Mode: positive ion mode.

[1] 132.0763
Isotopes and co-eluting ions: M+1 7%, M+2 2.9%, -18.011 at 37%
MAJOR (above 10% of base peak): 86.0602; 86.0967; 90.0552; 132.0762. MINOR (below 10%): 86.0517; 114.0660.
Tentatively Creatine, CN(CC(=O)O)C(=N)N (C4H9N3O2, [M+H]+). Class: Carboxylic acids and derivatives. (p = 0.68). Retention 549 s. Collision energy 35.
Ranked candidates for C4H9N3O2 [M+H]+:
  68% Creatine, CN(CC(=O)O)C(=N)N
  32% none of these
Annotated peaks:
  90.0552 C3H8NO2+ (loss of CH2N2)
  132.0762 C4H10N3O2+ (precursor)

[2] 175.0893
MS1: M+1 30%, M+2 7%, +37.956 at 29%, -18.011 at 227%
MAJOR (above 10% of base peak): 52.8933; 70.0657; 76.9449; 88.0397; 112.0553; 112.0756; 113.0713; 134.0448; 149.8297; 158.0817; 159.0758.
Small ions: 113.0713 C5H9N2O+, 70.0657 C4H8N+. Often a marker: 70.0657 (proline immonium); isomers are possible. No formula scored well. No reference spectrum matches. Retention 555 s. Collision energy 35.

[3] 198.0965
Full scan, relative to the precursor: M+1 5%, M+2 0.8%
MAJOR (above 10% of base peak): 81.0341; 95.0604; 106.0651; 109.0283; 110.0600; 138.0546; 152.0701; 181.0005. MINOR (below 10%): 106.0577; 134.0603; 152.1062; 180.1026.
Tentative composition C6H16NO6+. Much of the strong signal is not assigned to this ion. Retention 555 s. Collision energy 35.

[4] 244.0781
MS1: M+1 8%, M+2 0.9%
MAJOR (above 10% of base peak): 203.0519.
Ranked ion formulas (unconfirmed): C14H14NOS+ (58% of fragment height). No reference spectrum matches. Retention 555 s. Collision energy 35.

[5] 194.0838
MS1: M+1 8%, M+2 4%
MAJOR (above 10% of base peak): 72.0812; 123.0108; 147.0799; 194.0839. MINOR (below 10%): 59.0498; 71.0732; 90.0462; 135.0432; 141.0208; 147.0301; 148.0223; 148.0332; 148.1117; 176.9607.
Tentative composition C7H16NO3S+. (p = 0.77). Retention 558 s. Collision energy 35.
Annotated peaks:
  72.0812 C4H10N+ (loss of C3H6O3S)
  123.0108 C3H7O3S+ (loss of C4H9N)
  194.0839 C7H16NO3S+ (precursor)

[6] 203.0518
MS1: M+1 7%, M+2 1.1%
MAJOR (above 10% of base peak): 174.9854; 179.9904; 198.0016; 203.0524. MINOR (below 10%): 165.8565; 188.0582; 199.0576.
Tentative composition C6H12NaO6+. Another ion of the same compound would help confirm this. Retention 561 s. Collision energy 35.

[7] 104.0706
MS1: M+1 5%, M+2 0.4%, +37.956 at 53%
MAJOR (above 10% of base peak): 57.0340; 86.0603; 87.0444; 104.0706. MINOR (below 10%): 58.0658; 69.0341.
Likely gamma-Aminobutyric acid, NCCCC(=O)O (C4H9NO2, [M+H]+). (p = 0.71). Retention 567 s. Collision energy 35.
Ranked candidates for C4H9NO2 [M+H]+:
  71% gamma-Aminobutyric acid, NCCCC(=O)O
  29% none of these
Annotated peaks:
  57.0340 C3H5O+ (loss of CH5NO)
  58.0658 C3H8N+ (loss of CH2O2)
  69.0341 C4H5O+ (loss of H2O + NH3)
  86.0603 C4H8NO+ (loss of H2O)
  87.0444 C4H7O2+ (loss of NH3)
  104.0706 C4H10NO2+ (precursor)

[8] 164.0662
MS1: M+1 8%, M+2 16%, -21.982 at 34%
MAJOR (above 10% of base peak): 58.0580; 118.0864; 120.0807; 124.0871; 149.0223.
No formula scored well. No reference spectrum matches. Retention 568 s. Collision energy 35.

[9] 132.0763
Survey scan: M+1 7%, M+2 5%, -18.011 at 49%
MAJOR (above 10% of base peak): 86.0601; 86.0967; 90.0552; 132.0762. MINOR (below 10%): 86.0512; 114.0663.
Tentatively Creatine, CN(CC(=O)O)C(=N)N (C4H9N3O2, [M+H]+). Class: Carboxylic acids and derivatives. (p = 0.68). Retention 571 s. Collision energy 35.
Ranked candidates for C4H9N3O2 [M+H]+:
  68% Creatine, CN(CC(=O)O)C(=N)N
  32% none of these
Annotated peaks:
  90.0552 C3H8NO2+ (loss of CH2N2)
  114.0663 C4H8N3O+ (loss of H2O)
  132.0762 C4H10N3O2+ (precursor)

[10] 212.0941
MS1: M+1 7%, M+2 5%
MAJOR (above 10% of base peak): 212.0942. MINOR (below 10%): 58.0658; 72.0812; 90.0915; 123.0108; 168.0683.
The ion is C7H18NO4S+. Class: Organic sulfonic acids and derivatives. (p = 1.00). Retention 574 s. Collision energy 35.
Ranked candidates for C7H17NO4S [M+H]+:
  30% C[N+](C)(CCO)CCCS(=O)(=O)[O-]
  70% none of these
Annotated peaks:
  58.0658 C3H8N+ (loss of C4H10O4S)
  72.0812 C4H10N+ (loss of C3H8O4S)
  90.0915 C4H12NO+ (loss of C3H6O3S)
  123.0108 C3H7O3S+ (loss of C4H11NO)
  168.0683 C5H14NO3S+ (loss of C2H4O)
  212.0942 C7H18NO4S+ (precursor)

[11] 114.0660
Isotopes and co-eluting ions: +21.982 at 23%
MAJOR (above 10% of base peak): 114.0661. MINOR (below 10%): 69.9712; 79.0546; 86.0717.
Tentative composition C4H8N3O+. Retention 577 s. Collision energy 35.

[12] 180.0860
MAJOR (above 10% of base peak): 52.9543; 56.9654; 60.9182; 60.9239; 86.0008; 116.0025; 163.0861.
Tentative composition C6H14NO5+. A better scan would help confirm this. Much of the strong signal is not assigned to this ion. The spectrum may be mixed. Retention 584 s. Collision energy 35.

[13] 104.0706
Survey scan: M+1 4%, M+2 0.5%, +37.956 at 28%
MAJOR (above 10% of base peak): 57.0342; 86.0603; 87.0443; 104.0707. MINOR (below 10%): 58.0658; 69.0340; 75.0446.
Tentatively 3-aminoisobutanoic acid, CC(CN)C(=O)O (C4H9NO2, [M+H]+). (p = 0.61). Retention 590 s. Collision energy 35.
Ranked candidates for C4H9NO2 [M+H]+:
  61% 3-aminoisobutanoic acid, CC(CN)C(=O)O
  39% none of these
Annotated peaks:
  57.0342 C3H5O+ (loss of CH5NO)
  58.0658 C3H8N+ (loss of CH2O2)
  75.0446 C3H7O2+ (loss of CH3N)
  86.0603 C4H8NO+ (loss of H2O)
  87.0443 C4H7O2+ (loss of NH3)
  104.0707 C4H10NO2+ (precursor)

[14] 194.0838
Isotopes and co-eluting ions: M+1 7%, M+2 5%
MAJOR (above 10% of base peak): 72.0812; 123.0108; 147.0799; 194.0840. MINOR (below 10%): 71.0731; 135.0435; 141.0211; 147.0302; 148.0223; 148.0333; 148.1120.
Tentative composition C7H16NO3S+. (p = 0.77). Retention 590 s. Collision energy 35.
Annotated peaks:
  72.0812 C4H10N+ (loss of C3H6O3S)
  123.0108 C3H7O3S+ (loss of C4H9N)
  194.0840 C7H16NO3S+ (precursor)

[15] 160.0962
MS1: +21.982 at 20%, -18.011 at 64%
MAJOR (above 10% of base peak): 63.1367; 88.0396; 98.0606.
The ion is C7H14NO3+. A better scan would help confirm this. (p = 0.92). Retention 590 s. Collision energy 35.
Ranked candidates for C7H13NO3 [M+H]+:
  26% 3-[2-(2-hydroxyethoxy)ethoxy]propanenitrile, N#CCCOCCOCCO
  8% 1,4,9-trioxa-8-azaspiro[4.6]undecane, C1CC2(CCON1)OCCO2
  66% none of these
Annotated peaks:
  88.0396 C3H6NO2+ (loss of C4H8O)
  98.0606 C5H8NO+ (loss of C2H6O2)

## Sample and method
Organism: Mus musculus
Acquired on: Thermo Q Exactive Orbitrap
Run details: time: embryonic day 15; health: normal pregnancy (euglycemic); material: fetal brain; genotype: wild type dam; treatment: 13C-glucose infusion of dam for 3 hours
Project: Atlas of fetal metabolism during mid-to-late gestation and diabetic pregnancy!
